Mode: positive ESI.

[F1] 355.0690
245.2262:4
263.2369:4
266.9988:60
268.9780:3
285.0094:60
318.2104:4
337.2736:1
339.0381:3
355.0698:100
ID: Reads as siloxane background ion. Confidence 0.95. Retention time: 510 s.

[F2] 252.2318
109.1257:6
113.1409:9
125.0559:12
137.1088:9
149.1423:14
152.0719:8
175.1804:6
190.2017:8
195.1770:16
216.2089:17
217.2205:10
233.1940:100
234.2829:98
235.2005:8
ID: Best ion formula, uncertain: C16H30NO+. This scan alone may not settle the call. Retention time: 518 s.

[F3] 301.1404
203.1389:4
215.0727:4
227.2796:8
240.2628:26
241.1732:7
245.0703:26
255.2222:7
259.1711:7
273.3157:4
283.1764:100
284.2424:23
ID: The ion is C16H22NaO4+. This ion alone may not settle the call. Retention time: 525 s.

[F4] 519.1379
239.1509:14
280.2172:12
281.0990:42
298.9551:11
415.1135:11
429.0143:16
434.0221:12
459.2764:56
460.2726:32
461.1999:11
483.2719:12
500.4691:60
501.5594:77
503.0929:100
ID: Reads as siloxane background ion. This scan alone may not settle the call. Confidence 0.93. Retention time: 528 s.

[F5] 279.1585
149.0232:100 C8H5O3+
ID: Ion C16H23O4+, likely [M+H]+ of C16H22O4; structure open. Class: Benzene and substituted derivatives. This scan alone may not settle the call. Confidence 0.81. Retention time: 530 s.
Candidates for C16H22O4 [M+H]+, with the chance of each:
- Diisobutyl phthalate, CC(C)COC(=O)c1ccccc1C(=O)OCC(C)C, p=0.25
- Dibutyl phthalate, CCCCOC(=O)c1ccccc1C(=O)OCCCC, p=0.06
- Octyl hydrogen phthalate, CCCCCCCCOC(=O)c1ccccc1C(=O)O, p=0.04
- other, p=0.65

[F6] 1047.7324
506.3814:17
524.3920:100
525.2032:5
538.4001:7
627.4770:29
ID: The ion is C52H109N2O14P2+. This scan alone may not settle the call. Much of the strong signal is not assigned to this ion. Retention time: 540 s.

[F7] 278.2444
96.1317:6
144.0517:2
152.1284:4
166.1000:6
219.2069:4
220.2272:3
222.0068:2
236.2362:100 C16H30N+ (loss of H3NaO)
243.1541:8
260.3187:4
261.2544:31
ID: Best ion formula, uncertain: C16H33NNaO+. This ion alone may not settle the call. Confidence 0.78. Retention time: 549 s.

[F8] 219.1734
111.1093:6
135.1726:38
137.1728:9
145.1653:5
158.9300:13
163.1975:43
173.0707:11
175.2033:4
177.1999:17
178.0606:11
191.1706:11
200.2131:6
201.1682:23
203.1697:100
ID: Best ion formula, uncertain: C15H23O+. This scan alone may not settle the call. Much of the strong signal is not assigned to this ion. Retention time: 549 s.

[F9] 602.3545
165.9933:35
219.1262:6
241.0768:7 C17H9N2+
321.1831:3
345.2947:2
346.1330:25
347.1200:12
384.1817:100 C23H25N2NaO2+•
583.4065:6
584.3843:6
585.3835:9
593.1417:6
ID: [M+Na]+ of C34H49N3O5, probably Cn1c(=O)n(Cc2cc(C(C)(C)C)c(O)c(C(C)(C)C)c2)c(=O)n(Cc2cc(C(C)(C)C)c(O)c(C(C)(C)C)c2)c1=O. Class: Benzene and substituted derivatives. This scan alone may not settle the call. Confidence 0.73. Retention time: 551 s.
Candidates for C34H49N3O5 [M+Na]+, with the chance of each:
- Cn1c(=O)n(Cc2cc(C(C)(C)C)c(O)c(C(C)(C)C)c2)c(=O)n(Cc2cc(C(C)(C)C)c(O)c(C(C)(C)C)c2)c1=O, p=0.73
- other, p=0.27

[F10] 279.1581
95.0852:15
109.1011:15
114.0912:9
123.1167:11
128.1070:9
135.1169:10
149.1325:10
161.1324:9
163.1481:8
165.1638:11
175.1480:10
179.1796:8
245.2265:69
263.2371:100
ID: Ion C16H23O4+, likely [M+H]+ of C16H22O4; structure open. Much of the strong signal is not assigned to this ion. Retention time: 554 s.

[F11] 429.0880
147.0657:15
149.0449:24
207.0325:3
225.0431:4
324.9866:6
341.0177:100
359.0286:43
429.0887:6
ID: Reads as siloxane background ion. Confidence 0.95. Retention time: 555 s.

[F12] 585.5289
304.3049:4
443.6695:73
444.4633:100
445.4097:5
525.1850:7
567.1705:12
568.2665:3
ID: The ion is C36H70N2NaO2+. This ion alone may not settle the call. Retention time: 568 s.

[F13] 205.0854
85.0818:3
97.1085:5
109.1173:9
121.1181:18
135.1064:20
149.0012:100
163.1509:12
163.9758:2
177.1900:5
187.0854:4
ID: The ion is C12H13O3+. This scan alone may not settle the call. Much of the strong signal is not assigned to this ion. Retention time: 577 s.

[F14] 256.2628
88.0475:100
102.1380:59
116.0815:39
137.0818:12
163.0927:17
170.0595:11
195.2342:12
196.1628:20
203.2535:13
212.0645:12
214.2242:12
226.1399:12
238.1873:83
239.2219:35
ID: Best ion formula, uncertain: C16H34NO+. Retention time: 578 s.

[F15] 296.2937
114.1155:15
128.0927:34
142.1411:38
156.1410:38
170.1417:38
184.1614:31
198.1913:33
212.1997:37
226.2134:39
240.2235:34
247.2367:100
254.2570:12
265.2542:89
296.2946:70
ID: Best ion formula, uncertain: C19H38NO+. This scan alone may not settle the call. Much of the strong signal is not assigned to this ion. Retention time: 590 s.

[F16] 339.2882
95.0851:12 C7H11+
97.1008:10 C7H13+
107.0853:3 C8H11+
109.1009:8 C8H13+
111.1167:4 C8H15+
121.1009:10 C9H13+
123.1166:4 C9H15+
135.1167:10 C10H15+
139.1114:3 C9H15O+
149.1323:6 C11H17+
163.1479:3 C12H19+
247.2419:8 C18H31+ (loss of C3H8O3)
265.2523:15 C18H33O+ (loss of C3H6O2)
339.2889:100 precursor
ID: Ion C21H39O3+, likely [M+H-H2O]+ of C21H40O4; structure open. Confidence 0.84. Retention time: 590 s.

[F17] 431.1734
98.9839:6
147.1168:9 C11H15+
149.0366:3
161.0362:100 C6H10O3P+
179.0468:28
225.0077:19 C6H11O5P2+
225.0675:4
243.0183:15 C6H13O6P2+
311.2943:11
312.2980:3
319.0493:7 C12H17O6P2+
343.0155:4
375.1118:12 C16H25O6P2+ (loss of C4H8)
431.1742:75 precursor
ID: Best ion formula, uncertain: C20H33O6P2+. Confidence 0.52. Retention time: 598 s.
Candidates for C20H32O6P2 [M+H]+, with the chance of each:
- COP1OCC2(CO1)COP(Oc1ccc(C(C)(C)C)cc1C(C)(C)C)OC2 (in silico), p=0.18
- other, p=0.82

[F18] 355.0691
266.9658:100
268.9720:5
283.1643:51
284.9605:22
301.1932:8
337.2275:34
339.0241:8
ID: Reads as siloxane background ion. This scan alone may not settle the call. Confidence 0.93. Retention time: 612 s.

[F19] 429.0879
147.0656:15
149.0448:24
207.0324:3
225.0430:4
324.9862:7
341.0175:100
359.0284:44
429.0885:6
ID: Reads as siloxane background ion. Confidence 0.95. Retention time: 612 s.

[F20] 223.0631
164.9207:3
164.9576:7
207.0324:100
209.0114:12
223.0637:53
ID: Reads as siloxane background ion. Confidence 0.95. Retention time: 615 s.

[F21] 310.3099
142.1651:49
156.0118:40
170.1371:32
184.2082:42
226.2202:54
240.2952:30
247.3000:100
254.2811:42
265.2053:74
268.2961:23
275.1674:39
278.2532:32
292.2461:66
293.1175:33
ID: Best ion formula, uncertain: C20H40NO+. This scan alone may not settle the call. Much of the strong signal is not assigned to this ion. Retention time: 624 s.

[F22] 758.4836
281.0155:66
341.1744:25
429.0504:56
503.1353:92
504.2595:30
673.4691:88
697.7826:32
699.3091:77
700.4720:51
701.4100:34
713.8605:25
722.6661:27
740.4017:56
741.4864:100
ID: Best ion formula, uncertain: C44H64N5O6+. This ion alone may not settle the call. Retention time: 638 s.

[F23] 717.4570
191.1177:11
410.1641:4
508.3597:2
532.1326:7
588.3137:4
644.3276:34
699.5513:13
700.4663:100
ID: Best ion formula, uncertain: C42H61N4O6+. This scan alone may not settle the call. Much of the strong signal is not assigned to this ion. Retention time: 640 s.

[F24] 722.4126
191.1427:2 C13H19O+
213.1249:16 C13H18NaO+
532.2775:44 C29H39N3NaO5+
722.4118:100 precursor
ID: Tentatively Antioxidant TH-1790, Cc1cc(C(C)(C)C)c(O)c(C)c1Cn1c(=O)n(Cc2c(C)cc(C(C)(C)C)c(O)c2C)c(=O)n(Cc2c(C)cc(C(C)(C)C)c(O)c2C)c1=O (C42H57N3O6, [M+Na]+). Class: Benzene and substituted derivatives. Confidence 0.57. Retention time: 641 s.
Candidates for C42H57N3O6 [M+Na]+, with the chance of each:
- Antioxidant TH-1790, Cc1cc(C(C)(C)C)c(O)c(C)c1Cn1c(=O)n(Cc2c(C)cc(C(C)(C)C)c(O)c2C)c(=O)n(Cc2c(C)cc(C(C)(C)C)c(O)c2C)c1=O, p=0.57
- CCc1cc(Cn2c(=O)n(Cc3cc(CC)c(O)c(C(C)(C)C)c3)c(=O)n(Cc3cc(CC)c(O)c(C(C)(C)C)c3)c2=O)cc(C(C)(C)C)c1O, p=0.04
- CC(C)c1cc(Cn2c(=O)n(Cc3cc(C(C)C)c(O)c(C(C)C)c3)c(=O)n(Cc3cc(C(C)C)c(O)c(C(C)C)c3)c2=O)cc(C(C)C)c1O, p=0.04
- other, p=0.35

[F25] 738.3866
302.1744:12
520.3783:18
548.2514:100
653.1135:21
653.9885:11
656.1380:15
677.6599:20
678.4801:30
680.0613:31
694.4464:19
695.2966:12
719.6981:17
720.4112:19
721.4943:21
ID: Best ion formula, uncertain: C42H57KN3O6+. This ion alone may not settle the call. Retention time: 644 s.

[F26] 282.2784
95.0852:8 C7H11+
97.1009:13 C7H13+
109.1010:7 C8H13+
111.1167:9 C8H15+
114.0912:10 C6H12NO+
121.1011:7 C9H13+
128.1070:8 C7H14NO+
135.1169:11 C10H15+
142.1226:6 C8H16NO+
149.1325:10 C11H17+
163.1481:7
247.2421:35 C18H31+ (loss of H2O + NH3)
265.2525:31 C18H33O+ (loss of NH3)
282.2791:100 precursor
ID: Tentatively the lipid FA 18:1 amide (C18H35NO, [M+H]+). Confidence 0.61. Retention time: 645 s.

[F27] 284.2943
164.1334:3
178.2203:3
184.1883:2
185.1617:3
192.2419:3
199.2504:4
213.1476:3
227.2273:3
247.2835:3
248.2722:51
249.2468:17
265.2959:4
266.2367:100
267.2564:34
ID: Best ion formula, uncertain: C18H38NO+. This scan alone may not settle the call. Retention time: 647 s.

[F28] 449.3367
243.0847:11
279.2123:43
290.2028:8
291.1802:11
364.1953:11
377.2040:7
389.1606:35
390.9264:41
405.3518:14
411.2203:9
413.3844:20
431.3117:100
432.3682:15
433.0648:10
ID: Best ion formula, uncertain: C26H45N2O4+. This scan alone may not settle the call. Much of the strong signal is not assigned to this ion. Retention time: 652 s.

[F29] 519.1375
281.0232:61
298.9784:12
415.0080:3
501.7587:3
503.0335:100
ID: Reads as siloxane background ion. This scan alone may not settle the call. Confidence 0.93. Retention time: 659 s.

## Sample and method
Species: Homo sapiens
Sample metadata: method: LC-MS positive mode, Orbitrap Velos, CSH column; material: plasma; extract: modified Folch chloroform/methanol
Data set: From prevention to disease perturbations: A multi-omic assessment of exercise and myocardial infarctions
